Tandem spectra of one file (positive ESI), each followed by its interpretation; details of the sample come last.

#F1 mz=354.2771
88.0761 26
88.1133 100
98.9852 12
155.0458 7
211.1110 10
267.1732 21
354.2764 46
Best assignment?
Formula candidates: C24H36NO+ 0.35. By mass alone: 88.1133 C5H14N+, 88.0761 C4H10NO+. RT 62 s.

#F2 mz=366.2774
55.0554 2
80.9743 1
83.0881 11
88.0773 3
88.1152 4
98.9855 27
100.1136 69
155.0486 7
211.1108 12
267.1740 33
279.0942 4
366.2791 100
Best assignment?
Best ion formula, uncertain: C18H41NO4P+. RT 62 s.

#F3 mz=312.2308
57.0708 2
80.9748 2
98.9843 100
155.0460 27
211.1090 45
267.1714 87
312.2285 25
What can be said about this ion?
Likely formula C14H31O4P ([M+NH4]+, ion C14H35NO4P+). Likely class: Organic phosphoric acids and derivatives. Estimated probability 0.71. RT 63 s.
Chance of each structure for C14H31O4P [M+NH4]+: dibutyl hexyl phosphate, CCCCCCOP(=O)(OCCCC)OCCCC 11% | butyl ethyl octyl phosphate, CCCCCCCCOP(=O)(OCC)OCCCC 4% | other 85%
Assigned peaks: 312.2285 C14H35NO4P+ (precursor) | 267.1714 C12H28O4P+ loss of C2H7N | 211.1090 C8H20O4P+ loss of C6H15N | 155.0460 C4H12O4P+ loss of C10H23N | 98.9843 H4O4P+

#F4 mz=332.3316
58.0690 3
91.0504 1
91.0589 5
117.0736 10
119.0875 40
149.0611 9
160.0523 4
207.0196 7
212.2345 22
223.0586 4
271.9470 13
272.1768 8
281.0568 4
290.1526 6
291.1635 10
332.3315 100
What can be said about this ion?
The ion is C23H42N+. RT 64 s.

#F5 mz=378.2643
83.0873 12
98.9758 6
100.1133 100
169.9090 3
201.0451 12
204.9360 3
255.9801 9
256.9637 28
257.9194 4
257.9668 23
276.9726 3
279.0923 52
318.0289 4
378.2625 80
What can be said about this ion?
Best ion formula, uncertain: C22H36NO4+. This scan alone may not settle the call. RT 67 s.

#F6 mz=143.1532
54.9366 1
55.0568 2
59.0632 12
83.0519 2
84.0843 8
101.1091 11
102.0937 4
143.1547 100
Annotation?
Best ion formula, uncertain: C8H19N2+. This scan alone may not settle the call. RT 71 s.

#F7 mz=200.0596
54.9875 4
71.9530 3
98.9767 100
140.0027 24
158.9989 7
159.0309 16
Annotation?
Probably not a sample metabolite as such: calcium adduct ion, CaC7H14NO3+. Estimated probability 0.58. RT 77 s.

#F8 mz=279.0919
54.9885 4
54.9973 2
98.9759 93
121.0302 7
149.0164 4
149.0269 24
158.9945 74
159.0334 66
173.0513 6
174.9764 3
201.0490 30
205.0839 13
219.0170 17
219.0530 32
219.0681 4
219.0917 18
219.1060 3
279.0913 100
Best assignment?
Reads as metal adduct ion. Estimated probability 0.56. RT 79 s.

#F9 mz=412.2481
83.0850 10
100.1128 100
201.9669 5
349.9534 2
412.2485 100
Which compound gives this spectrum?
Formula candidates: C25H34NO4+ 0.62. If right, neutral C25H33NO4, [M+H]+. If C25H34NO4+: fragment formulas: 100.1128 C6H14N+, 83.0850 C6H11+. RT 80 s.

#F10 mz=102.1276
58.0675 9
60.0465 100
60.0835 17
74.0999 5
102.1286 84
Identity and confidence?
Best ion formula, uncertain: C6H16N+. RT 81 s.

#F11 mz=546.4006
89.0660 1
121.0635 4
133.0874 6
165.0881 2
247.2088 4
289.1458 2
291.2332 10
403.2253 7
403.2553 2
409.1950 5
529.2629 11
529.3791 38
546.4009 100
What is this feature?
The ion is C29H56NO8+. This scan alone may not settle the call. RT 83 s.

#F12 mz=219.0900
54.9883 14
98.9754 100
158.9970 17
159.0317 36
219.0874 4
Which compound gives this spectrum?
Reads as metal adduct ion. Estimated probability 0.71. RT 84 s.

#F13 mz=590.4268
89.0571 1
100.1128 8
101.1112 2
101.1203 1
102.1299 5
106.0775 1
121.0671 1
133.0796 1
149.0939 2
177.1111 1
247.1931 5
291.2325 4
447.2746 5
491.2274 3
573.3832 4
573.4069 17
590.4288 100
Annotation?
Best ion formula, uncertain: C31H60NO9+. This scan alone may not settle the call. RT 88 s.

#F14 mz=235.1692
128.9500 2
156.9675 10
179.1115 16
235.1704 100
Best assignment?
Best ion formula, uncertain: C15H23O2+. RT 92 s.

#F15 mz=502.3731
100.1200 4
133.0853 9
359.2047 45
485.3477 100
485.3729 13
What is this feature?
Formula candidates: C27H52NO7+ 0.86. If right, neutral C27H48O7, [M+NH4]+. If C27H52NO7+: main product ions: 485.3477 C27H49O7+, 359.2047 C18H31O7+. Neutral losses: NH3 to 485.3477. RT 93 s.

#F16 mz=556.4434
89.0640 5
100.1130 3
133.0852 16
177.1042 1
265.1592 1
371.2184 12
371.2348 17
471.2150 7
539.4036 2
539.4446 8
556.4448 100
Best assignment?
Best ion formula, uncertain: C28H62NO9+. RT 96 s.

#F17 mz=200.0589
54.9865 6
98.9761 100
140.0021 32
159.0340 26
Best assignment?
Probably not a sample metabolite as such: calcium adduct ion, CaC7H14NO3+. Estimated probability 0.58. RT 97 s.

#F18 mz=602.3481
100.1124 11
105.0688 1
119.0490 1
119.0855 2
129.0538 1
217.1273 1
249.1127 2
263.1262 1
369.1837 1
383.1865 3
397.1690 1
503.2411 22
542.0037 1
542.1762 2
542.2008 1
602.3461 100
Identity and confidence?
Formula candidates: C37H48NO6+ 0.15. By mass alone: 119.0855 C9H11+, 100.1124 C6H14N+. RT 99 s.

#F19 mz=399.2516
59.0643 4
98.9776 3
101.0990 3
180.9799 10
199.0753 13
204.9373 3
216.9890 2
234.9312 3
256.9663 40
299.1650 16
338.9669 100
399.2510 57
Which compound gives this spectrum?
Best ion formula, uncertain: C18H40O7P+. Some main peaks are unassigned, so the spectrum may be mixed. RT 101 s.

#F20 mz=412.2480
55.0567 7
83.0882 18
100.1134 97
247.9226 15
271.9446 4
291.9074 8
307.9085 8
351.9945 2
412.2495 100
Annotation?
Formula candidates: C25H34NO4+ 0.09. By mass alone: 100.1134 C6H14N+. RT 101 s.

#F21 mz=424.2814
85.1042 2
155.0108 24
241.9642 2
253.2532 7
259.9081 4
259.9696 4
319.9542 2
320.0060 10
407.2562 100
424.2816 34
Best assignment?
Formula candidates: C20H43NO6P+ 0.76; C25H39NNaO3+ 0.13. If C20H43NO6P+: fragments: 407.2562 C20H40O6P+, 253.2532 C17H33O+, 155.0108 C3H8O5P+. Neutral losses: NH3 to 407.2562. RT 102 s.

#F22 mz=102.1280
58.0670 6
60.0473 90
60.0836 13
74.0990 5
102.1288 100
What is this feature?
Best ion formula, uncertain: C6H16N+. RT 107 s.

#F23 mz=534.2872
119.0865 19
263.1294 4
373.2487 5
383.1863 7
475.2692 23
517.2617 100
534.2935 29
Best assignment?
Formula candidates: C32H40NO6+ 0.12. Neutral losses: NH3 to 517.2617. By mass alone: 119.0865 C9H11+. RT 111 s.

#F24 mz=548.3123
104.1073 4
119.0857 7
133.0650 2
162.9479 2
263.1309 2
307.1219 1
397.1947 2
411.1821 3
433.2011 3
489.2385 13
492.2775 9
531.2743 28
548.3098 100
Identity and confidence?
Neutral losses: C3H9N to 489.2385. By mass alone: 119.0857 C9H11+, 104.1073 C5H14NO+. RT 122 s.

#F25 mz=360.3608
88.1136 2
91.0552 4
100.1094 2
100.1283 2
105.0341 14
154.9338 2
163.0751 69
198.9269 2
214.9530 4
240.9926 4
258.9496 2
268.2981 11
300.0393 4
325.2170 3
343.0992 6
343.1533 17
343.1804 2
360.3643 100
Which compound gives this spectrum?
Best ion formula, uncertain: C25H46N+. RT 126 s.

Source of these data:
Run details: run type: standard; material: lipid standards; method: reversed-phase LC-MS, positive mode, QTOF
Dataset: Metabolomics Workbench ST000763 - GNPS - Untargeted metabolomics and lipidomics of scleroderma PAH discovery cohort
